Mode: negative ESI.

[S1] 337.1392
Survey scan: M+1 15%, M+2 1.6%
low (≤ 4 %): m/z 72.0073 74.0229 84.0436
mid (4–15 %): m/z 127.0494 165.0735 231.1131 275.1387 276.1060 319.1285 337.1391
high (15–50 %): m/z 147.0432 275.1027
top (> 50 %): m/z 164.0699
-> Likely formula C16H22N2O6 ([M-H]-, ion C16H21N2O6-). Likely class: Carboxylic acids and derivatives. Elutes at 8.6 min. Energy setting: 30.
Peaks: 337.1391 precursor | 319.1285 C16H19N2O5- loss of H2O | 275.1387 C15H19N2O3- loss of CH2O3 | 231.1131 C13H15N2O2- | 164.0699 C9H10NO2- | 147.0432 C9H7O2- | 127.0494 C5H7N2O2-

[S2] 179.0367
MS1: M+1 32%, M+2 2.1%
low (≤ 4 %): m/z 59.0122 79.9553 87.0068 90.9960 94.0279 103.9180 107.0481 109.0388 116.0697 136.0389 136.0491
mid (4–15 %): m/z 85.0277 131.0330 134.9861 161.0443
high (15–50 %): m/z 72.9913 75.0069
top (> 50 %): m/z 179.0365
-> Precursor loses CH4S to 131.0330. No formula scored well. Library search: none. Elutes at 8.4 min. Energy setting: 30.

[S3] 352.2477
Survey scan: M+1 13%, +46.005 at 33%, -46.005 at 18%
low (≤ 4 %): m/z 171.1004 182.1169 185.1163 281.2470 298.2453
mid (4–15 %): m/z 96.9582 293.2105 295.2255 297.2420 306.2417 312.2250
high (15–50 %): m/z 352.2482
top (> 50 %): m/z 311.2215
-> The ion is C20H34NO4-. Elutes at 12.5 min. Energy setting: 30.

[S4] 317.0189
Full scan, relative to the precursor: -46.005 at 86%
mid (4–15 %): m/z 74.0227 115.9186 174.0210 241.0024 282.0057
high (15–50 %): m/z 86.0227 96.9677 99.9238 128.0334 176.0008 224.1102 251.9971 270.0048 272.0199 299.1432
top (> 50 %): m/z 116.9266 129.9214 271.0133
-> Precursor loses CH2O2 to 271.0133, C2H8NO4P to 176.0008. No formula scored well. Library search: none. Elutes at 8.3 min. Energy setting: 30.

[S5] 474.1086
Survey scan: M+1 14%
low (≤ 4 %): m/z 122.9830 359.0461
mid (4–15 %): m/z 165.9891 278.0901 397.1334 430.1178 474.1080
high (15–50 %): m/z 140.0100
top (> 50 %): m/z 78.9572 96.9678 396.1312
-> Tentative composition C19H25ClN3O7S-. Another ion of the same compound would help confirm this. Elutes at 9.0 min. Energy setting: 30.

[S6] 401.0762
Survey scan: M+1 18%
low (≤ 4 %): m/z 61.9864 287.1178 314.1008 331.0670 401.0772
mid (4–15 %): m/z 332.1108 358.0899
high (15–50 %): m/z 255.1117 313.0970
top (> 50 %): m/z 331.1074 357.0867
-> Tentative composition C17H18N2NaO6S-. Another ion of the same compound would help confirm this. Elutes at 9.6 min. Energy setting: 30.

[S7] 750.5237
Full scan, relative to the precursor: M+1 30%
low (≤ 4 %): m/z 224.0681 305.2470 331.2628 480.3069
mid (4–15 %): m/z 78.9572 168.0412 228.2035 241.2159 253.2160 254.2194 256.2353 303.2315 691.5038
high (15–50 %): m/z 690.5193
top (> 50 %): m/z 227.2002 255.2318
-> Likely formula C38H76NO8P ([M+HCOO]-, ion C39H77NO10P-). Likely class: Glycerophospholipids. Elutes at 11.4 min. Energy setting: 30.
Peaks: 303.2315 C20H31O2- | 255.2318 C16H31O2- | 253.2160 C16H29O2- | 241.2159 C15H29O2- | 227.2002 C14H27O2- | 168.0412 C4H11NO4P-

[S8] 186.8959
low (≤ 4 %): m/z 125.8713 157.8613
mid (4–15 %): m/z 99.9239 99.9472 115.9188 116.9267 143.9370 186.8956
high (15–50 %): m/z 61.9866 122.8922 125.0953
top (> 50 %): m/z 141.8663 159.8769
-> Likely inorganic or metal-containing ion. Elutes at 13.7 min. Energy setting: 30.

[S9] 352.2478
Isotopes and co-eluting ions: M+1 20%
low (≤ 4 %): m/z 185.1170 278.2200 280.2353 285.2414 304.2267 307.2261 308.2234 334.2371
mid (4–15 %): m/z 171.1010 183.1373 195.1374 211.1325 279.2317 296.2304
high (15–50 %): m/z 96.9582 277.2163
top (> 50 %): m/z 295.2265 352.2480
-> Likely formula C20H35NO4 ([M-H]-, ion C20H34NO4-). Elutes at 13.4 min. Energy setting: 30.
Peaks: 352.2480 precursor | 334.2371 C20H32NO3- loss of H2O | 307.2261 C19H31O3- loss of CH3NO | 304.2267 C19H30NO2- loss of CH4O2 | 295.2265 C18H31O3- loss of C2H3NO | 279.2317 C18H31O2- loss of C2H3NO2 | 211.1325 C12H19O3- | 195.1374 C12H19O2- | 185.1170 C10H17O3- | 183.1373 C11H19O2- | 171.1010 C9H15O3-

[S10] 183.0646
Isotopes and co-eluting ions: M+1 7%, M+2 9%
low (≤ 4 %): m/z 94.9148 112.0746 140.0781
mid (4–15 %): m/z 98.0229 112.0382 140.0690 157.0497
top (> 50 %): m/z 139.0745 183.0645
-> Precursor loses CO2 to 139.0745. No formula scored well. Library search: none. Elutes at 9.2 min. Energy setting: 30.

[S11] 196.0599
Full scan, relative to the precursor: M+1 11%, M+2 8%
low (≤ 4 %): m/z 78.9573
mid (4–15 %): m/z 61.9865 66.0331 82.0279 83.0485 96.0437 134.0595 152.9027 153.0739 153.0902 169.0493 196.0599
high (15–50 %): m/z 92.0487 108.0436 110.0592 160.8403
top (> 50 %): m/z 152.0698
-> Precursor loses CO2 to 152.0698, C3H2O3 to 110.0592. No formula scored well. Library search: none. Elutes at 9.5 min. Energy setting: 30.

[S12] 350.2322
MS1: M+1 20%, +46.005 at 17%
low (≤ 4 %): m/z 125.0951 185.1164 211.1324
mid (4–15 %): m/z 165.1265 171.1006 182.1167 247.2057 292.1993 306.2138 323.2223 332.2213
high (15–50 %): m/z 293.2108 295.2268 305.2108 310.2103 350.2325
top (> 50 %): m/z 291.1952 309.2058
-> Likely formula C20H33NO4 ([M-H]-, ion C20H32NO4-). Elutes at 13.4 min. Energy setting: 30.

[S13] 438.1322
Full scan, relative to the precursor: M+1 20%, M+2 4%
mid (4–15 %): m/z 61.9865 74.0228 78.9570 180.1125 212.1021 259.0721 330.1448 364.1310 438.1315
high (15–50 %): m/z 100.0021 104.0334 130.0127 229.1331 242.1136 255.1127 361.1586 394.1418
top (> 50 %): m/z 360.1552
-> Likely formula C19H25N3O7S ([M-H]-, ion C19H24N3O7S-). Elutes at 9.2 min. Energy setting: 30.

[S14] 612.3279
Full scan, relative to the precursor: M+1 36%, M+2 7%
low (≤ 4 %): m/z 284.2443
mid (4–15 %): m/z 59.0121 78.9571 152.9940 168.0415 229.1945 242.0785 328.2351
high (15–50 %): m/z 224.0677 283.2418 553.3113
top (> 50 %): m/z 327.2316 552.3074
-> The ion is C31H51NO9P-. Elutes at 12.0 min. Energy setting: 30.

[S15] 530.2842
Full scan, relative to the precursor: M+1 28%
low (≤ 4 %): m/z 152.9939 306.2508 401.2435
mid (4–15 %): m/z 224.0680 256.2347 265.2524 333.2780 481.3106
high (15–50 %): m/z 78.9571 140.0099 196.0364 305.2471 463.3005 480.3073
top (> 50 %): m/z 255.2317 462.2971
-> Tentative composition C24H46NNaO8P-. Another ion of the same compound would help confirm this. Elutes at 11.0 min. Energy setting: 30.

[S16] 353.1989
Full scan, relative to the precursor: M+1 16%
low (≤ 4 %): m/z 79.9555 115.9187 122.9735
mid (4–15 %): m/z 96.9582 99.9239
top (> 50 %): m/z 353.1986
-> Tentative composition C16H33O6S-. Another ion of the same compound would help confirm this. Elutes at 13.1 min. Energy setting: 30.

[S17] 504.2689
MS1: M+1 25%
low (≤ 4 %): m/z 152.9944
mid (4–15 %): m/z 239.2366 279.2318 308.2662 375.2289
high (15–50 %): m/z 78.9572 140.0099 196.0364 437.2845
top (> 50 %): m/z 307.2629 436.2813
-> A weak lead: LPE O-16:1, C21H44NO6P, [M-H+HCOONa]-. Another ion of the same compound would help confirm this. Elutes at 10.6 min. Energy setting: 30.
Peaks: 436.2813 C21H43NO6P- loss of CHNaO2 | 375.2289 C19H36O5P- | 307.2629 C20H35O2- | 279.2318 C18H31O2- | 239.2366 C16H31O-

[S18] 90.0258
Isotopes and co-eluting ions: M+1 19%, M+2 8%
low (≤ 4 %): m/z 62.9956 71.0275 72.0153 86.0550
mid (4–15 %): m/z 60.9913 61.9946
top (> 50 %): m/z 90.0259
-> Precursor loses H2O to 72.0153, C2H4 to 61.9946. No formula scored well. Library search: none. Elutes at 14.9 min. Energy setting: 30.

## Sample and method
Sample origin: Homo sapiens
Preparation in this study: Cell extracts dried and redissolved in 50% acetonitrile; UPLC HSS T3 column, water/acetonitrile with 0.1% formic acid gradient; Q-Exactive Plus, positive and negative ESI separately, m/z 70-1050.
Strain: RKO
Material: colorectal cancer cells
Treatment: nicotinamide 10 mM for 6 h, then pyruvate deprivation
Time: 72 h pyruvate deprivation
Method: negative mode, HSS T3 reversed phase
Genotype: wild type (negative control shRNA)
Dataset: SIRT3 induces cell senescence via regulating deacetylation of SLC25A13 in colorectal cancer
